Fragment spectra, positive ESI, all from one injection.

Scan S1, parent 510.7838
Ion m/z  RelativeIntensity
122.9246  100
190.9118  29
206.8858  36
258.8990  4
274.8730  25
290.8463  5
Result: Reads as inorganic or metal-containing ion. It comes off at 107 s.

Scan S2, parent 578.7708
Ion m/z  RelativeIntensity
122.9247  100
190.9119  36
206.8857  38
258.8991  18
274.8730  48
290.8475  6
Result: Reads as inorganic or metal-containing ion. It comes off at 107 s.

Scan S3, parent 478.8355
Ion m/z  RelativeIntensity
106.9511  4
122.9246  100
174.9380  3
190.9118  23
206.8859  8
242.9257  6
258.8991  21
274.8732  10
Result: Reads as inorganic or metal-containing ion. It comes off at 107 s.

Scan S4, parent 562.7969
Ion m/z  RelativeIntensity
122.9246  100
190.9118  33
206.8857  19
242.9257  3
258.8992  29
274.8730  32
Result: Reads as inorganic or metal-containing ion. It comes off at 107 s.

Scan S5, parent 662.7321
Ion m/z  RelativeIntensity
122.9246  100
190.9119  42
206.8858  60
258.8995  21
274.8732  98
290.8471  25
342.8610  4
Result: Reads as inorganic or metal-containing ion. It comes off at 107 s.

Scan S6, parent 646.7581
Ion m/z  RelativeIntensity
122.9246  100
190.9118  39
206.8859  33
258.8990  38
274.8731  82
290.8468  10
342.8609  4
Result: Reads as inorganic or metal-containing ion. It comes off at 107 s.

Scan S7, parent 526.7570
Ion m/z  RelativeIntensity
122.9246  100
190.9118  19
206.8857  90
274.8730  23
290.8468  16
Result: Reads as inorganic or metal-containing ion. It comes off at 107 s.

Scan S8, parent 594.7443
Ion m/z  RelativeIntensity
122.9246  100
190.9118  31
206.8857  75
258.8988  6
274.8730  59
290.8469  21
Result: Reads as inorganic or metal-containing ion. It comes off at 107 s.

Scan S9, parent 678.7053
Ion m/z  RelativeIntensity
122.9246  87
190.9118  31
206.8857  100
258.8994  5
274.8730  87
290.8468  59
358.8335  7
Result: Reads as inorganic or metal-containing ion. It comes off at 108 s.

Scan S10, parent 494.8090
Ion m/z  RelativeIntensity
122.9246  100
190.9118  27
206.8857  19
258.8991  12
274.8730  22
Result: Reads as inorganic or metal-containing ion. It comes off at 108 s.

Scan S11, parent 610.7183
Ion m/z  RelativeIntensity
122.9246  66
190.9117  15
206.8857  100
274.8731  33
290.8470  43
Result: Reads as inorganic or metal-containing ion. It comes off at 108 s.

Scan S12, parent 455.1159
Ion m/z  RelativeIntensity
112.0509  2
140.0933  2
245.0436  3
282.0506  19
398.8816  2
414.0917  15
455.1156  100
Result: Ion formula C18H24NaO12+; adduct and structure open. Another ion of the same compound would help confirm this. It comes off at 110 s.

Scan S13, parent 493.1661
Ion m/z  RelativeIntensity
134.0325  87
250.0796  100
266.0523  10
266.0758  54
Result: Tentative formulas, best first: C19H29N2O13+ (score 0.33, explains 94%). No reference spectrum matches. It comes off at 111 s.

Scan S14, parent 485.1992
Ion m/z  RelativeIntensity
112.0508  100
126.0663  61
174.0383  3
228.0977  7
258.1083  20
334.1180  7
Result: Ion formula C21H34NaO11+; adduct and structure open. A better scan would help confirm this. It comes off at 111 s.

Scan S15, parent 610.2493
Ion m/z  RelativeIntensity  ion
191.0702  14  C11H11O3+
222.1123  40  C12H16NO3+
250.1069  7  C13H16NO4+
251.1149  3
252.1228  100  C13H18NO4+
448.1960  9  C23H30NO8+
610.2463  11  C29H40NO13+ (precursor)
Result: Ion formula probably C29H40NO13+. Another ion of the same compound would help confirm this. It comes off at 115 s.

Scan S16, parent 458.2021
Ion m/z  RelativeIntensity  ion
85.0288  3  C4H5O2+
161.0596  7  C10H9O2+
167.0699  4  C9H11O3+
222.1124  79  C12H16NO3+
235.0966  3
296.1490  36  C15H22NO5+
458.2017  100  C21H32NO10+ (precursor)
Result: Ion formula probably C21H32NO10+. It comes off at 115 s.

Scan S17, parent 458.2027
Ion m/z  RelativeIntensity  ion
132.1017  6  C6H14NO2+
136.0617  5
161.0597  12  C10H9O2+
167.0702  5  C9H11O3+
222.1123  86  C12H16NO3+
296.1491  35  C15H22NO5+
336.2211  4
458.2017  100  C21H32NO10+ (precursor)
Result: Ion formula probably C21H32NO10+. It comes off at 137 s.

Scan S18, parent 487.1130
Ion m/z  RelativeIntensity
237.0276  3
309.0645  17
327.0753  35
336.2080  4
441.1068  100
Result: Reads as metal adduct ion. It comes off at 224 s.

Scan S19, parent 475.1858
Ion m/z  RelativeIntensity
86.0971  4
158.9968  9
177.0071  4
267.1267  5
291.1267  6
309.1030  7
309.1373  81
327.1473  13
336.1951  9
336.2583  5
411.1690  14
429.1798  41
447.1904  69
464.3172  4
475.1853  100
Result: Precursor loses CO to 447.1904, CH2O2 to 429.1798, CH2O2 + H2O to 411.1690. No formula scored well. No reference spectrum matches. It comes off at 226 s.

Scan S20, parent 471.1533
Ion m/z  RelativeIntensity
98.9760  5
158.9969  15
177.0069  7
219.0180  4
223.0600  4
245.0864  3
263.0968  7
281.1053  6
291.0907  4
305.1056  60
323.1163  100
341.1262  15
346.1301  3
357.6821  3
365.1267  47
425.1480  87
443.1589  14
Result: Precursor loses CO to 443.1589, CH2O2 to 425.1480. No formula scored well. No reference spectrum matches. It comes off at 236 s.

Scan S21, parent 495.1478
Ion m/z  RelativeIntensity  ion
135.1175  3  C10H15+
149.1325  2  C11H17+
159.1168  2  C12H15+
160.9718  1  C4HO7+
177.1274  3  C12H17O+
179.0807  1
230.0181  2  C10H7NaO5+•
275.1268  1
315.1564  3  C17H24NaO4+
333.0943  13  C15H18NaO7+
495.1469  100  C21H28NaO12+ (precursor)
Result: Ion formula probably C21H28NaO12+. It comes off at 237 s.

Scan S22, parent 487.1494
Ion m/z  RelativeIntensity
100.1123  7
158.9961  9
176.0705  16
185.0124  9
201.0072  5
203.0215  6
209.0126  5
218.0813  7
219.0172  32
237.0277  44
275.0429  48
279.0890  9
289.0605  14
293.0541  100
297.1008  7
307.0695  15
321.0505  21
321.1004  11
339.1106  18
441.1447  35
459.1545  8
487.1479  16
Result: Precursor loses CH2O2 to 441.1447. By mass alone: 100.1123 C6H14N+. Tentative formulas, best first: C19H27N4O9S+ (score 0.15, explains 100%). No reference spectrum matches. It comes off at 238 s.

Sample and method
Source: Leucanthemum
Instrument: Orbitrap Fusion
Study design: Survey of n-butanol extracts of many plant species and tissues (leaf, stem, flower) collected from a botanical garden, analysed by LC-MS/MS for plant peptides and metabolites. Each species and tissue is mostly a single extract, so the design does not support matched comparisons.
Setting: botanical garden, adult live plants
Material: stem
Data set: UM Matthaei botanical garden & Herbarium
